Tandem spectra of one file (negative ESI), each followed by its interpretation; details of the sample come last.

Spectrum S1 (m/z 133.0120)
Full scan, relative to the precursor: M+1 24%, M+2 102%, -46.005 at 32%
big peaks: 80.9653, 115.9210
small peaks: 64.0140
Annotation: Reads as inorganic or metal-containing ion. A better scan would help confirm this. It comes off at 2.8 min. Energy setting: 57.

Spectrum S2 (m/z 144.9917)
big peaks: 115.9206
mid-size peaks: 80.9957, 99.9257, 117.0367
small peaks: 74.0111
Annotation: Best ion formula, uncertain: C3HF4O2-. A better scan would help confirm this. Much of the strong signal is not assigned to this ion. The spectrum may be mixed. It comes off at 2.8 min. Energy setting: 57.

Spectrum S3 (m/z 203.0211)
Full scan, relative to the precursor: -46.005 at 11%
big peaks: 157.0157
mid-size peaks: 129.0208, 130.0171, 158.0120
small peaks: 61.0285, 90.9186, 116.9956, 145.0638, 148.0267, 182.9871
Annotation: Losses from the precursor: CH2O2 to 157.0157, C2H2O3 to 129.0208. No confident formula. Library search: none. It comes off at 2.8 min. Energy setting: 57.

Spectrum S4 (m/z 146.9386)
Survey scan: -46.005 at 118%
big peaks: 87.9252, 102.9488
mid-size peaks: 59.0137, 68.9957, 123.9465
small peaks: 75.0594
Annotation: Probably not a sample metabolite as such: iron adduct ion, FeC2H3O4-. It comes off at 2.7 min. Energy setting: 57.

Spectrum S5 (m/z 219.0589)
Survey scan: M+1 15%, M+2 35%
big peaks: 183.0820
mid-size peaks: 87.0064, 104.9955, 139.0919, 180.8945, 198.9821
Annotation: Losses from the precursor: HCl to 183.0820, HPO3 to 139.0919. No confident formula. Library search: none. It comes off at 2.7 min. Energy setting: 57.

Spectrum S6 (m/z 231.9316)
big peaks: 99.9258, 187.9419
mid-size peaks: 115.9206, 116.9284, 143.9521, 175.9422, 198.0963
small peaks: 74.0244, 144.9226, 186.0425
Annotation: Reads as inorganic or metal-containing ion. It comes off at 2.8 min. Energy setting: 57.

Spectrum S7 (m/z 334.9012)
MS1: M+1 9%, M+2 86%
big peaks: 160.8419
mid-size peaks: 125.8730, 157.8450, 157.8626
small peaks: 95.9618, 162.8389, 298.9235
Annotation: Reads as inorganic or metal-containing ion. It comes off at 2.7 min. Energy setting: 57.

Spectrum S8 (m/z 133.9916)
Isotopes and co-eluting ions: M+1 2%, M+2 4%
big peaks: 80.9652 [HO3S- (loss of C3H3N)]
small peaks: 79.9574, 107.0360, 133.9917 [precursor]
Annotation: Likely 2-cyanoethanesulfonic acid, N#CCCS(=O)(=O)O (C3H5NO3S, [M-H]-). It comes off at 2.8 min. Energy setting: 57.
Chance of each structure for C3H5NO3S [M-H]-: 2-cyanoethanesulfonic acid, N#CCCS(=O)(=O)O (0.78) | other (0.22)

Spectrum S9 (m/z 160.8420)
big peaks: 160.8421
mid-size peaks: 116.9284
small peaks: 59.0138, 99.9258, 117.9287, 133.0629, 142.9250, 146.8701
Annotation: Reads as inorganic or metal-containing ion. A better scan would help confirm this. It comes off at 2.7 min. Energy setting: 57.

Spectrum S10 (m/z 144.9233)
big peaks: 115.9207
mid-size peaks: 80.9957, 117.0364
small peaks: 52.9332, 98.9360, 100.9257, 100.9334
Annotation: Reads as inorganic or metal-containing ion. The spectrum may be mixed. It comes off at 2.7 min. Energy setting: 57.

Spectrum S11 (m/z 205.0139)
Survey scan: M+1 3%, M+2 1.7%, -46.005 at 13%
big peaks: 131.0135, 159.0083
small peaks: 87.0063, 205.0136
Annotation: Losses from the precursor: CH2O2 to 159.0083, C2H2O3 to 131.0135. No confident formula. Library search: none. It comes off at 2.8 min. Energy setting: 57.

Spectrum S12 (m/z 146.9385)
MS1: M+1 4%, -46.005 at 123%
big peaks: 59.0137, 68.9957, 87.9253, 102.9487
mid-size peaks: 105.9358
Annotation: Reads as inorganic or metal-containing ion. It comes off at 2.8 min. Energy setting: 57.

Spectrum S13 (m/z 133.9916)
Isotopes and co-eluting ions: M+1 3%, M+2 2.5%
big peaks: 80.9652 [HO3S- (loss of C3H3N)]
small peaks: 79.9575, 107.0362, 133.9919 [precursor]
Annotation: Likely 2-cyanoethanesulfonic acid, N#CCCS(=O)(=O)O (C3H5NO3S, [M-H]-). Class: Organic sulfonic acids and derivatives. It comes off at 2.8 min. Energy setting: 57.
Chance of each structure for C3H5NO3S [M-H]-: 2-cyanoethanesulfonic acid, N#CCCS(=O)(=O)O (0.78) | other (0.22)

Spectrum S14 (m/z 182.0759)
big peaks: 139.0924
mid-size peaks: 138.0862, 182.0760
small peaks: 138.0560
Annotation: Losses from the precursor: CO2 to 138.0862. No confident formula. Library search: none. It comes off at 2.8 min. Energy setting: 57.

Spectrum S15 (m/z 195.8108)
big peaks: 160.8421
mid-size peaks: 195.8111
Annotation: Reads as inorganic or metal-containing ion. A better scan would help confirm this. It comes off at 2.8 min. Energy setting: 57.

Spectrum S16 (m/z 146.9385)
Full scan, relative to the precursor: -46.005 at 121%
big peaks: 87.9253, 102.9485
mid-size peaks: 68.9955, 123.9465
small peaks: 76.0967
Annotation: Probably not a sample metabolite as such: iron adduct ion, FeC2H3O4-. It comes off at 2.9 min. Energy setting: 57.

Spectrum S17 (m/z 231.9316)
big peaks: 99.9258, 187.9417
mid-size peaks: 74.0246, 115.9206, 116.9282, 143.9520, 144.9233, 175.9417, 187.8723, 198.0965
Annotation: Reads as inorganic or metal-containing ion. It comes off at 2.7 min. Energy setting: 57.

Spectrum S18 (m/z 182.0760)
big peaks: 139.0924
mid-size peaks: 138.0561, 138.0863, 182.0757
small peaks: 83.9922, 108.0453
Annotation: Losses from the precursor: CO2 to 138.0863. No confident formula. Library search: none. It comes off at 2.7 min. Energy setting: 57.

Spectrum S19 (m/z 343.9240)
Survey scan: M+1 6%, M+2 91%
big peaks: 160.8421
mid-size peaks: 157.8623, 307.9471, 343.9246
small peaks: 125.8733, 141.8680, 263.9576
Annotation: Reads as inorganic or metal-containing ion. It comes off at 2.8 min. Energy setting: 57.

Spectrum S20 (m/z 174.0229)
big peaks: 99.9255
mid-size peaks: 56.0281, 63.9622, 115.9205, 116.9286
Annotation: Reads as inorganic or metal-containing ion. The spectrum may be mixed. It comes off at 2.8 min. Energy setting: 57.

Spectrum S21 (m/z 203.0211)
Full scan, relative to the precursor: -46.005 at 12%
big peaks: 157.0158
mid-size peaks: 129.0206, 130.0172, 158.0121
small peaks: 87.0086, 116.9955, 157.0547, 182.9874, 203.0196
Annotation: Losses from the precursor: CH2O2 to 157.0158, C2H2O3 to 129.0206. No confident formula. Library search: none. It comes off at 2.8 min. Energy setting: 57.

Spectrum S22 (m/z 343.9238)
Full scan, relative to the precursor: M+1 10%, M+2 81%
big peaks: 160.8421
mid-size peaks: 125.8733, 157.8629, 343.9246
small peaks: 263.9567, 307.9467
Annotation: Reads as inorganic or metal-containing ion. It comes off at 2.9 min. Energy setting: 57.

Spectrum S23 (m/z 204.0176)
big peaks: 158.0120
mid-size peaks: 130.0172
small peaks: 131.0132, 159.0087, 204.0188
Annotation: Reads as metal adduct ion. It comes off at 2.7 min. Energy setting: 57.

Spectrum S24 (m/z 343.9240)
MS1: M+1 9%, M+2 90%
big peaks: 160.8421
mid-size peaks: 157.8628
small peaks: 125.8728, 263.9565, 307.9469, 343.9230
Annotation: Reads as inorganic or metal-containing ion. It comes off at 2.7 min. Energy setting: 57.

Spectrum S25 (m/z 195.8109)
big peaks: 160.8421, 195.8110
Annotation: Reads as inorganic or metal-containing ion. It comes off at 2.7 min. Energy setting: 57.

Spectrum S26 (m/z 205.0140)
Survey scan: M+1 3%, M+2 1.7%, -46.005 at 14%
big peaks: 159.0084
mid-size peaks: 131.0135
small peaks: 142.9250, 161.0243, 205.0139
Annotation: Losses from the precursor: CH2O2 to 159.0084, C2H2O3 to 131.0135. No confident formula. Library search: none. It comes off at 2.7 min. Energy setting: 57.

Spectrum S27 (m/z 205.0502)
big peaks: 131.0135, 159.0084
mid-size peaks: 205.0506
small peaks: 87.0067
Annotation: Losses from the precursor: C2H6O to 159.0084. Candidate ion formulas, none certain: C11H9O4- (56% of fragment height). Top candidate: [M-H]- of C11H10O4. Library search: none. The spectrum may be mixed. It comes off at 2.7 min. Energy setting: 57.

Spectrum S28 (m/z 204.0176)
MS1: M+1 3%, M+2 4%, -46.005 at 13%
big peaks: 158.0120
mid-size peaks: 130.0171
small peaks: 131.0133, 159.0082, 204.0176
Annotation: Reads as metal adduct ion. It comes off at 2.8 min. Energy setting: 57.

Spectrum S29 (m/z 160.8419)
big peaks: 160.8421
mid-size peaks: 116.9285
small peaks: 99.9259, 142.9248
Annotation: Reads as inorganic or metal-containing ion. A better scan would help confirm this. It comes off at 2.9 min. Energy setting: 57.

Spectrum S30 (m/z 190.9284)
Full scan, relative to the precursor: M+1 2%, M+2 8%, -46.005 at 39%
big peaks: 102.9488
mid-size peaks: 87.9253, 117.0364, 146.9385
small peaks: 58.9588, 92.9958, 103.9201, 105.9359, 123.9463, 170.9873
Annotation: Reads as inorganic or metal-containing ion. It comes off at 2.7 min. Energy setting: 57.

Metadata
Sample origin: Homo sapiens; Rickettsia parkeri
Acquired on: Thermo Q Exactive HF hybrid Orbitrap
Preparation in this study: Cells washed in PBS, scraped, extracted in ice-cold methanol with internal lipid standards; HILIC metabolomics and lipidomics on Q Exactive HF, positive and negative mode separately, full MS-ddMS2.
Study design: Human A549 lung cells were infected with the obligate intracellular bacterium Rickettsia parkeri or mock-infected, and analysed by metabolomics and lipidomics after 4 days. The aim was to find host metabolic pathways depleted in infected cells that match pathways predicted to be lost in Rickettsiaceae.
Material: A549 cells
Treatment: Rickettsia parkeri infection
Time: 4 days
Strain: A549
Dataset: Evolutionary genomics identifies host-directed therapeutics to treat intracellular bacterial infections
